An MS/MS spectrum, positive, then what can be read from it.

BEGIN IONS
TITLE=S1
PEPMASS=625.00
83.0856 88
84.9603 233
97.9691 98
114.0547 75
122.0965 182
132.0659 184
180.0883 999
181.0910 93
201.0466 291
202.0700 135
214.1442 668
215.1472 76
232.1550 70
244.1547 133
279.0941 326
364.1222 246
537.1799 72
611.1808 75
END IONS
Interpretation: Reads as inorganic or metal-containing ion. A better scan would help confirm this. Observed at 2.1 min.

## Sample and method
Source given for the study: cover crops
Setting: hydroponic
Material: root exudate
Method: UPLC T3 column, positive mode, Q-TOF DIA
Title: CoverCrop RootExudates LCMS/MS DIA
